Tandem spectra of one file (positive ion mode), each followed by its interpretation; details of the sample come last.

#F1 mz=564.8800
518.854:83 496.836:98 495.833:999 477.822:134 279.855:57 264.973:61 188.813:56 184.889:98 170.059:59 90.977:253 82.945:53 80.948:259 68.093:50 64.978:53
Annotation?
Likely inorganic or metal-containing ion. Confidence 0.80. Elutes at 11.8 min.

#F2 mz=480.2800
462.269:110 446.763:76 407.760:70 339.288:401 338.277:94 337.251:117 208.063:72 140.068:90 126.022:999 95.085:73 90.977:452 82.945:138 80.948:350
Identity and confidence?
Mass differences fit H2O to 462.269. Low-mass fragments fit 95.085 C7H11+. Elutes at 11.8 min.

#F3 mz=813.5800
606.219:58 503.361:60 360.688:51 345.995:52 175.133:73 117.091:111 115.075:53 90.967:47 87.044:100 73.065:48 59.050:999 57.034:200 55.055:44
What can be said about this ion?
Low-mass fragments fit 117.091 C6H13O2+, 115.075 C6H11O2+, 87.044 C4H7O2+, 59.050 C3H7O+, 57.034 C3H5O+. Elutes at 9.6 min.

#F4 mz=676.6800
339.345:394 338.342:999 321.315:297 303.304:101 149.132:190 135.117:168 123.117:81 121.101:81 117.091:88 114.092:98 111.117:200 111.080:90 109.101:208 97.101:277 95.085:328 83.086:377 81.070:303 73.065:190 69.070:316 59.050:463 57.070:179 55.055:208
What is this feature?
Best ion formula, uncertain: C44H87N2O2+. The selected precursor is its M+1 isotope peak. Confidence 0.87. Elutes at 9.1 min.

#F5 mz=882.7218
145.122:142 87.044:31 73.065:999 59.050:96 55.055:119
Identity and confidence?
Low-mass fragments fit 145.122 C8H17O2+, 73.065 C4H9O+, 59.050 C3H7O+, 55.055 C4H7+. Elutes at 10.0 min.

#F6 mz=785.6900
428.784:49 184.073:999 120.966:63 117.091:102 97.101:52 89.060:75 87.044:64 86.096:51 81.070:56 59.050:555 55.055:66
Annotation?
Low-mass fragments fit 117.091 C6H13O2+, 97.101 C7H13+, 89.060 C4H9O2+, 87.044 C4H7O2+, 86.096 C5H12N+, 81.070 C6H9+, 59.050 C3H7O+, 55.055 C4H7+. Elutes at 9.1 min.

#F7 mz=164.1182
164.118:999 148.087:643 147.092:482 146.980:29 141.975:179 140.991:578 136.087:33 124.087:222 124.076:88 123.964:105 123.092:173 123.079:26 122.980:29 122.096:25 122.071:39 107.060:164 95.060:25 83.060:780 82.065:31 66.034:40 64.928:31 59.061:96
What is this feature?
C9H14N3+; most likely C9H13N3 as [M+H]+. No structure assigned. Confidence 0.83. Elutes at 11.8 min.
Peak formulas, by exact mass: 59.061 = C2H7N2+ | 66.034 = C4H4N+ (C5H10N2 lost) | 82.065 = C5H8N+ (C4H6N2 lost) | 83.060 = C4H7N2+ (C5H7N lost) | 107.060 = C6H7N2+ (C3H7N lost) | 122.071 = C6H8N3+ (C3H6 lost) | 123.092 = C7H11N2+ (C2H3N lost) | 124.087 = C6H10N3+ (C3H4 lost) | 136.087 = C7H10N3+ (C2H4 lost) | 147.092 = C9H11N2+ (NH3 lost) | 148.087 = C8H10N3+ (CH4 lost) | 164.118 = C9H14N3+ (precursor)

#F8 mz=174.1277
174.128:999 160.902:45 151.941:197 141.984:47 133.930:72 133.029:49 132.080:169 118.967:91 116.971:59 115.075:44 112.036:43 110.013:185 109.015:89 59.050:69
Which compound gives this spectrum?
The ion is C12H16N+. Elutes at 11.4 min.

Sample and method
Species: Mus musculus
MS platform: Q Exactive
Preparation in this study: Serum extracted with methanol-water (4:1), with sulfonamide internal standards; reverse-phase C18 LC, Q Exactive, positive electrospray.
Sample metadata: extract: methanol-water (4:1); treatment: control (no sleep deprivation); strain: C57BL/6N; method: C18 reverse phase, positive mode, Q Exactive; material: serum; health: healthy
Dataset: ONR Primary - plasma
